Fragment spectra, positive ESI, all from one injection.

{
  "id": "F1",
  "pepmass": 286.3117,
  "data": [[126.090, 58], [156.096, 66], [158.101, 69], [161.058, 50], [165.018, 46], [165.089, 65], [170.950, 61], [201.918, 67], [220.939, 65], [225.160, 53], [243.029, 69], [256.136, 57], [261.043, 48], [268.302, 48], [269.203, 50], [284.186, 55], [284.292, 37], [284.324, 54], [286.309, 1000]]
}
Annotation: Mass differences fit H2O to 268.302. Tentative composition C18H40NO+. A better scan would help confirm this. It comes off at 6.5 min.

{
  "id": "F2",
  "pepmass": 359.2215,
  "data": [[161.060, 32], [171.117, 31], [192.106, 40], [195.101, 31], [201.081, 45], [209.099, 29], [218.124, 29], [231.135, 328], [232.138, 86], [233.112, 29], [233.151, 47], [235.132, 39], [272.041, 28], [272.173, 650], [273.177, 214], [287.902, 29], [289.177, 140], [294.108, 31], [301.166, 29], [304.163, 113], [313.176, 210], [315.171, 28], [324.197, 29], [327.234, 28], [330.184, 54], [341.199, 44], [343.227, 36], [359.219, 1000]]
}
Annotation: Mass differences fit C2H6O to 313.176. Tentative composition C20H32NaO4+. A better scan would help confirm this. It comes off at 6.7 min.

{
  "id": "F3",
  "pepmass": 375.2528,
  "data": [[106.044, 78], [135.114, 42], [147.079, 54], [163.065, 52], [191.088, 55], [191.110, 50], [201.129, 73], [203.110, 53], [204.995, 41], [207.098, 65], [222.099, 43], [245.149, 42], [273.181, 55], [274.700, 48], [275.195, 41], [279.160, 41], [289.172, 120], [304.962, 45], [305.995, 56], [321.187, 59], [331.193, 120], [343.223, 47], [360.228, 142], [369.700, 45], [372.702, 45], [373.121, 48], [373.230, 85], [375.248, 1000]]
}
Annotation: Mass differences fit CH4O to 343.223. Tentative composition C21H36NaO4+. This ion alone may not settle the call. It comes off at 6.5 min.

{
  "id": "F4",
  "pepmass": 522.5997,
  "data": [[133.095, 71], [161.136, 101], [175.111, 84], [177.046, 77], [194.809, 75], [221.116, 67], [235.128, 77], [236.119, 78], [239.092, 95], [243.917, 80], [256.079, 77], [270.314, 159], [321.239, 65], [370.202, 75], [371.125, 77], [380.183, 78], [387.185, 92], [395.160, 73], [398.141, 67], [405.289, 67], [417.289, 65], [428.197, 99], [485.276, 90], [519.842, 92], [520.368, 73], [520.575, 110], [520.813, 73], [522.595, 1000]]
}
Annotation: Tentative composition C36H76N+. A better scan would help confirm this. It comes off at 9.1 min.

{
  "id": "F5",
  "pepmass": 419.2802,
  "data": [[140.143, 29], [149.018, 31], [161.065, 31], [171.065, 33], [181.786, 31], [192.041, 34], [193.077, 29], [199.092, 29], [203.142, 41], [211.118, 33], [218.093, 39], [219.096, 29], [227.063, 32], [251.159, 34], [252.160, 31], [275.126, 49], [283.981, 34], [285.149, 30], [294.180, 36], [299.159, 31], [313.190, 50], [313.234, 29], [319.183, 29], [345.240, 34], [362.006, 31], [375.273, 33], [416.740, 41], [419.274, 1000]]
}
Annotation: Tentative composition C23H40NaO5+. This ion alone may not settle the call. It comes off at 6.4 min.

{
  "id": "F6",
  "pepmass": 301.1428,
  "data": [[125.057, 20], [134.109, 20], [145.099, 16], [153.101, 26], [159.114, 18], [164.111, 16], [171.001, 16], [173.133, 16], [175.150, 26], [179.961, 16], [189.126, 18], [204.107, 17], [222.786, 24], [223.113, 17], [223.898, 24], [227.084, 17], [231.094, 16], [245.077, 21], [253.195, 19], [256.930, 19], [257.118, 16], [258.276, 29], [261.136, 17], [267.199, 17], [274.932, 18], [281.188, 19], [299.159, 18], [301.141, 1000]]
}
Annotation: Tentative composition C16H22NaO4+. This ion alone may not settle the call. It comes off at 6.1 min.

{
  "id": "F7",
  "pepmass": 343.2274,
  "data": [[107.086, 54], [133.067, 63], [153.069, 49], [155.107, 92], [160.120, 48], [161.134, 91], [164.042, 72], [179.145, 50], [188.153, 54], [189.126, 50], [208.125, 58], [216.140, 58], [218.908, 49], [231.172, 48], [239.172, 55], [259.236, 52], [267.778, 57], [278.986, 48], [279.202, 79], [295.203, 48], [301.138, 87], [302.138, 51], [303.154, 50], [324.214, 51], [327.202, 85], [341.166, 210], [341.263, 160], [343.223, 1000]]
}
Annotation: Tentative composition C20H32NaO3+. This ion alone may not settle the call. It comes off at 6.6 min.

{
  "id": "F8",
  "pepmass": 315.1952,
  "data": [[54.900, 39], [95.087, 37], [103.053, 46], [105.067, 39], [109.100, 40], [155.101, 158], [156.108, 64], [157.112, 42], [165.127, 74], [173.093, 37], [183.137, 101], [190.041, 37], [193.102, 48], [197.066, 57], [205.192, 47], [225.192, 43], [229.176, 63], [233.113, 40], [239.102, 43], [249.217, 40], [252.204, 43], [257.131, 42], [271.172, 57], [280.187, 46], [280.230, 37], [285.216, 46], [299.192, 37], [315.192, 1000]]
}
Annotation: Main product ions: 183.137 C11H19O2+, 165.127 C11H17O+. Tentative composition C20H27O3+. It comes off at 7.4 min.

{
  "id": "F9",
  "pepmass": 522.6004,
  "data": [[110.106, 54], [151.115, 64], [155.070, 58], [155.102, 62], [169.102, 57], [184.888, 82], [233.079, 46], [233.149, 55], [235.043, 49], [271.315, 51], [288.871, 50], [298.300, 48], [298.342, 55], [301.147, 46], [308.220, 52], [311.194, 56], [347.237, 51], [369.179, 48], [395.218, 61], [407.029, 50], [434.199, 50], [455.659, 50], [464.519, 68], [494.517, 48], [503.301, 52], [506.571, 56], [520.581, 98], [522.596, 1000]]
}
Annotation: Tentative composition C36H76N+. A better scan would help confirm this. It comes off at 9.7 min.

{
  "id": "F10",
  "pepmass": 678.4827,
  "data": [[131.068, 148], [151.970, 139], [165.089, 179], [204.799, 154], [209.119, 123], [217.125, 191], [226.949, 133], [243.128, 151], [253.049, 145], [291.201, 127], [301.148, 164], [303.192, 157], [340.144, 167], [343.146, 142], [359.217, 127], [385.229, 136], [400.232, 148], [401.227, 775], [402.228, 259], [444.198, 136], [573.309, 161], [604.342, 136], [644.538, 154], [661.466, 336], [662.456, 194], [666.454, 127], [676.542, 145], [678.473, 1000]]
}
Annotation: Tentative composition C35H68NO11+. A better scan would help confirm this. It comes off at 6.2 min.

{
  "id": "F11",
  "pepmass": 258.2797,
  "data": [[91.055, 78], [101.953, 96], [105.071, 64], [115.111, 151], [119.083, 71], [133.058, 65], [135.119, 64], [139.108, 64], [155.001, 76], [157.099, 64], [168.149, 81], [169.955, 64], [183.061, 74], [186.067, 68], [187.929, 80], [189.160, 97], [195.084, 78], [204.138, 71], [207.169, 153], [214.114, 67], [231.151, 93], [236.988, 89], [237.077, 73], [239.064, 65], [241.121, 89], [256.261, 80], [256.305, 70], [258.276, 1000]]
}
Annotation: Tentative composition C16H36NO+. A better scan would help confirm this. It comes off at 5.6 min.

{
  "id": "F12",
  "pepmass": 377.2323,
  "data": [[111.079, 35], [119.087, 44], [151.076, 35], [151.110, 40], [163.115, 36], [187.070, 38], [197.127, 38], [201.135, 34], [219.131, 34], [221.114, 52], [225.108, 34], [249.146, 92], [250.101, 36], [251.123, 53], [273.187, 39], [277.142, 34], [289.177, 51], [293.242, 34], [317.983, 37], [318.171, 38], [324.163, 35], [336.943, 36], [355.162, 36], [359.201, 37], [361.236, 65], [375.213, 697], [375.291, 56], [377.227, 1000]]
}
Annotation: Tentative composition C20H34NaO5+. A better scan would help confirm this. It comes off at 4.4 min.

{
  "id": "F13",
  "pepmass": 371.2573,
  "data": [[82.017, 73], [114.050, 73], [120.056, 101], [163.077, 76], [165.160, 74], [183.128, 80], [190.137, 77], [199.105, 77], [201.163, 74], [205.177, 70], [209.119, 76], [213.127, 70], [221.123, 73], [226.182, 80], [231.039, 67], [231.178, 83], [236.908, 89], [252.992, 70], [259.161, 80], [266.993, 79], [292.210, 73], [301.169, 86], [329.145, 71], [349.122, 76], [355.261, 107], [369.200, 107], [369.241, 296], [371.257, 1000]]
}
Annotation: Tentative composition C22H36NaO3+. This ion alone may not settle the call. It comes off at 8.5 min.

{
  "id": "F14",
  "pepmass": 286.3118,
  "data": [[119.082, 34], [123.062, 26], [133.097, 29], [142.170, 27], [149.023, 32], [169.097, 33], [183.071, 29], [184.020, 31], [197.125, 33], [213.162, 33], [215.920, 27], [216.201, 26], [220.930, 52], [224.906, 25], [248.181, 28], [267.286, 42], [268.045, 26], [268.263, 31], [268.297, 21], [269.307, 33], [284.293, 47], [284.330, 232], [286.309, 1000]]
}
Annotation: The ion is C18H40NO+. A better scan would help confirm this. It comes off at 7.0 min.

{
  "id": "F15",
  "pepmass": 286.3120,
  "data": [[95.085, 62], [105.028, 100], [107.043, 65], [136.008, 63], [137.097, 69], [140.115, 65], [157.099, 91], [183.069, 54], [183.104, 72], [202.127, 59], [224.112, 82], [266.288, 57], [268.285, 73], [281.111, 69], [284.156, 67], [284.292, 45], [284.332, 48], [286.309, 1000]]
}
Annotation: Tentative composition C18H40NO+. A better scan would help confirm this. It comes off at 6.4 min.

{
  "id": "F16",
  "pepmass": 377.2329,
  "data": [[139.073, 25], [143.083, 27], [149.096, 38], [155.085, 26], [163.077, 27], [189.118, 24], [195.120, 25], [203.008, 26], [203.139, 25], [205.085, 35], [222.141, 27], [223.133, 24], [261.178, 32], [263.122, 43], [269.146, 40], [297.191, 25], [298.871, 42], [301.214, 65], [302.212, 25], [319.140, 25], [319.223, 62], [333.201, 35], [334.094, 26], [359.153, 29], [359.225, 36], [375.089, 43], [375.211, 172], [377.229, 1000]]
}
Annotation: Tentative composition C22H33O5+. This ion alone may not settle the call. It comes off at 3.7 min.

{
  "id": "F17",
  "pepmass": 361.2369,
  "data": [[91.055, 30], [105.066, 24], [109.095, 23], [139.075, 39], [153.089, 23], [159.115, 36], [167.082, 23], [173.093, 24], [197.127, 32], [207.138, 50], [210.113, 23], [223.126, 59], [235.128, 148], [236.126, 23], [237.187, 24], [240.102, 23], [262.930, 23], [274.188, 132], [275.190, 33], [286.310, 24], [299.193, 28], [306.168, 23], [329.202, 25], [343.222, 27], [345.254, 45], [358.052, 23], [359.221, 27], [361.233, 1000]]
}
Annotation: Tentative composition C22H33O4+. A better scan would help confirm this. It comes off at 7.3 min.

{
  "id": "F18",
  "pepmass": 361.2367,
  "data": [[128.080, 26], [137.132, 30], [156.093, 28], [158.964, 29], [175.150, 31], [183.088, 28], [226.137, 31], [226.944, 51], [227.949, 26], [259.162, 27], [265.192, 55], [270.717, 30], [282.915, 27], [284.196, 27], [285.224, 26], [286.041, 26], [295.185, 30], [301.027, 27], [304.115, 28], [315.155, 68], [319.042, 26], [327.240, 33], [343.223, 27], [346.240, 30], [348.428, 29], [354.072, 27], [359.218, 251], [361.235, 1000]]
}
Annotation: Mass differences fit H2O to 343.223. Tentative composition C20H34NaO4+. A better scan would help confirm this. It comes off at 5.2 min.

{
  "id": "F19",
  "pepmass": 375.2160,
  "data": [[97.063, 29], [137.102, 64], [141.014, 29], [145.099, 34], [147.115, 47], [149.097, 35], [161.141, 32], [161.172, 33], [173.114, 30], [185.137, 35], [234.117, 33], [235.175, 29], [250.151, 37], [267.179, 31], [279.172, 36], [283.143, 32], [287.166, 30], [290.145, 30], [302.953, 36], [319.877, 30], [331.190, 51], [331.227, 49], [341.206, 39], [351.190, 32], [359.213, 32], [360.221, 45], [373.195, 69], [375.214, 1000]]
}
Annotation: Mass differences fit CO2 to 331.227. Tentative composition C20H32NaO5+. This ion alone may not settle the call. It comes off at 4.1 min.

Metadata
Organism or sample type: Cyanobacteria
Acquired on: maXis
Study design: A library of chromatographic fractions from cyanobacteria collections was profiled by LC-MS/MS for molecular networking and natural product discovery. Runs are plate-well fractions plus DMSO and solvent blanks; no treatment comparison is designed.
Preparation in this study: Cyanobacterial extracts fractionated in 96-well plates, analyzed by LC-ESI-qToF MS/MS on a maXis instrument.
Method: LC-ESI-qToF MS/MS, maXis
Title: Cyanobacteria
